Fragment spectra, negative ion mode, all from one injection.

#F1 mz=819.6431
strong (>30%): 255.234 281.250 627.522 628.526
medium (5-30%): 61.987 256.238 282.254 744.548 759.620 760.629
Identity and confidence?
Losses from the precursor: C2H4O2 to 759.620. Retention time: 860 s. CE 24.

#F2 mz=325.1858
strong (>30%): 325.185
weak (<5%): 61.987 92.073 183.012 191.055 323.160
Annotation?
Best ion formula, uncertain: C18H29O3S-. Retention time: 862 s. CE 24.

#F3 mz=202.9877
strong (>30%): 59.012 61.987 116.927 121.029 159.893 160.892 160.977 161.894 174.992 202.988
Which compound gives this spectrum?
Reads as inorganic or metal-containing ion. A better scan would help confirm this. Estimated probability 0.78. Retention time: 863 s. CE 24.

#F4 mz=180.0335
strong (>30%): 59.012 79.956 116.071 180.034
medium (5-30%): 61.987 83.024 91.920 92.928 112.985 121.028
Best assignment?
Not annotated. Retention time: 867 s. CE 24.

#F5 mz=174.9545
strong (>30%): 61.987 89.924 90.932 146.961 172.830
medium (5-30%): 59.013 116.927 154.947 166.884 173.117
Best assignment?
Reads as inorganic or metal-containing ion. Estimated probability 0.80. Retention time: 860 s. CE 24.

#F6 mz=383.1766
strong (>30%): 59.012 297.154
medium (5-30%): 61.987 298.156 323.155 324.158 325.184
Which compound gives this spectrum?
Losses from the precursor: C2H4O2 to 323.155. Tentative formulas, best first: C22H24FN2O3- (score 0.20, explains 90%). Retention time: 875 s. CE 24.

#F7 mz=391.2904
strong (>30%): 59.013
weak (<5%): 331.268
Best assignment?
Tentative formulas, best first: C21H43O4S- (score 0.22, explains 72%). Retention time: 865 s. CE 24.

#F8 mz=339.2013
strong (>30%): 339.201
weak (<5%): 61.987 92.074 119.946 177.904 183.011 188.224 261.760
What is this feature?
Best ion formula, uncertain: C19H31O3S-. A better scan would help confirm this. Retention time: 865 s. CE 24.

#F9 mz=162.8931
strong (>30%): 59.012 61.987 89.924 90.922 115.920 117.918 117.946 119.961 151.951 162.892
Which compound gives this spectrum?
Reads as inorganic or metal-containing ion. Estimated probability 0.80. Retention time: 862 s. CE 24.

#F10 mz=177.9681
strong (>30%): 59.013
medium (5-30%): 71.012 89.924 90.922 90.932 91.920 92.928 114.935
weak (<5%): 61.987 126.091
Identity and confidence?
Reads as inorganic or metal-containing ion. Estimated probability 0.80. Retention time: 876 s. CE 24.

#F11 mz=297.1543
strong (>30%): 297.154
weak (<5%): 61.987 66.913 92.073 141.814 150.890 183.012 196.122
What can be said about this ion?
The ion is C16H25O3S-. Retention time: 868 s. CE 24.

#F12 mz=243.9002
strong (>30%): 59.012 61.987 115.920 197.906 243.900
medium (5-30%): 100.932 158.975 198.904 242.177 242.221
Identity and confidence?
Reads as inorganic or metal-containing ion. Estimated probability 0.80. Retention time: 860 s. CE 24.

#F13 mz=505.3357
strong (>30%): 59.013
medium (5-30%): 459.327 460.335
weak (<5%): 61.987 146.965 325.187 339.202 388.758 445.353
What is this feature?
Tentative formulas, best first: C27H45N4O5- (score 0.11, explains 83%). The spectrum may be mixed. Retention time: 863 s. CE 24.

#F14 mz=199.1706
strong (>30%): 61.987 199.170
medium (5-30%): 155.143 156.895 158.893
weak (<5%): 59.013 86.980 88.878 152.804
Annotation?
Reads as inorganic or metal-containing ion. Estimated probability 0.80. The spectrum may be mixed. Retention time: 875 s. CE 24.

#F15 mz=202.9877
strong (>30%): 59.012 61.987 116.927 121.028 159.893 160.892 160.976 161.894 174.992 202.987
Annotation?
Reads as inorganic or metal-containing ion. A better scan would help confirm this. Estimated probability 0.78. Retention time: 874 s. CE 24.

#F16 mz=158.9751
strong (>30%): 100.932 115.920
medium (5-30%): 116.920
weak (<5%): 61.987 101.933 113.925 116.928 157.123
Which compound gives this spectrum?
Reads as inorganic or metal-containing ion. Estimated probability 0.80. Retention time: 865 s. CE 24.

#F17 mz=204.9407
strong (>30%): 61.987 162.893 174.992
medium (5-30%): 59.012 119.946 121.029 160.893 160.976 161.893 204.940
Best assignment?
Reads as inorganic or metal-containing ion. Estimated probability 0.80. Retention time: 874 s. CE 24.

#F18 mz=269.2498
strong (>30%): 59.013 [C2H3O2-] 269.249 [C17H33O2- precursor]
medium (5-30%): 61.987 119.946 159.997 209.068
What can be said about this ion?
The ion is C17H33O2-. A better scan would help confirm this. Estimated probability 0.97. The spectrum may be mixed. Retention time: 862 s. CE 24.

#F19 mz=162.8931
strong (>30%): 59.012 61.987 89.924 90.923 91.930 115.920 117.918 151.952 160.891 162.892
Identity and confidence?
Reads as inorganic or metal-containing ion. Estimated probability 0.80. Retention time: 874 s. CE 24.

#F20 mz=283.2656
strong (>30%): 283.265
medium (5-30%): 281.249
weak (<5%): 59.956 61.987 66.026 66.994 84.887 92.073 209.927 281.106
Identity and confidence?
The ion is C18H35O2-. Retention time: 875 s. CE 24.

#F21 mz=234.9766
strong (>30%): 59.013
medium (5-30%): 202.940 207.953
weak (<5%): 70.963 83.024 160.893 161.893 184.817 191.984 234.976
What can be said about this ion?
Tentative formulas, best first: C6H4ClN2O6- (score 0.74, explains 56%); C4H9ClO7P- (score 0.12, explains 47%); C3H9O8P2- (score 0.09, explains 47%). Retention time: 872 s. CE 24.

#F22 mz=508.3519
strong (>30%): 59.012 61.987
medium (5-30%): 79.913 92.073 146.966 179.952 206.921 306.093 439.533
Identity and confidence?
Tentative formulas, best first: C25H50NO9- (score 0.19, explains 53%). Retention time: 864 s. CE 24.

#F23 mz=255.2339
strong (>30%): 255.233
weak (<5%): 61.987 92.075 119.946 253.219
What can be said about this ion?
Best ion formula, uncertain: C16H31O2-. Possibly formed in the source. Retention time: 864 s. CE 24.

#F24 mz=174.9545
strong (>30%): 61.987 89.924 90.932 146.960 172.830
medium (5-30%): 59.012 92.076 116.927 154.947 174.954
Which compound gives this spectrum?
Reads as inorganic or metal-containing ion. Estimated probability 0.80. Retention time: 873 s. CE 24.

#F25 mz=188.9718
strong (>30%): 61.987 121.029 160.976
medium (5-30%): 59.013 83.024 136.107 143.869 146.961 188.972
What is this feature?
Losses from the precursor: CO to 160.976, C2H2O to 146.961. Retention time: 863 s. CE 24.

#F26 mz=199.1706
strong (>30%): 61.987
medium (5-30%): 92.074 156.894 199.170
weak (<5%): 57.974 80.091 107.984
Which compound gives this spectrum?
Reads as inorganic or metal-containing ion. Estimated probability 0.80. The spectrum may be mixed. Retention time: 863 s. CE 24.

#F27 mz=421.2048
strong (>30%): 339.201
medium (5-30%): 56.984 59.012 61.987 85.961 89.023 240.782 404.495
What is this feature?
No annotation. Retention time: 867 s. CE 24.

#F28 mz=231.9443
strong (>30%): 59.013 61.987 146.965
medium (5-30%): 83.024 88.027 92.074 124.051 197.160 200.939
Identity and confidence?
Reads as inorganic or metal-containing ion. Estimated probability 0.80. Retention time: 866 s. CE 24.

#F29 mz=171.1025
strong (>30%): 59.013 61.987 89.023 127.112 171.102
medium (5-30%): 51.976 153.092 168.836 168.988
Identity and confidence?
Losses from the precursor: CO2 to 127.112. Tentative formulas, best first: C9H15O3- (score 0.92, explains 55%). Assuming C9H15O3-: fragments: 153.092 C9H13O2-, 127.112 C8H15O-, 89.023 C3H5O3-, 59.013 C2H3O2-. The spectrum may be mixed. Retention time: 870 s. CE 24.

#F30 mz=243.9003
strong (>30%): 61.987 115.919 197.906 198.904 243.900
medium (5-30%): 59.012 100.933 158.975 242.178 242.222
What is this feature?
Reads as inorganic or metal-containing ion. Estimated probability 0.80. Retention time: 873 s. CE 24.

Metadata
Organism or sample type: Homo sapiens
Instrument: Thermo Q Exactive Orbitrap
Material: cultured cells
Strain: K562
Genotype: IFITM3 overexpression
Run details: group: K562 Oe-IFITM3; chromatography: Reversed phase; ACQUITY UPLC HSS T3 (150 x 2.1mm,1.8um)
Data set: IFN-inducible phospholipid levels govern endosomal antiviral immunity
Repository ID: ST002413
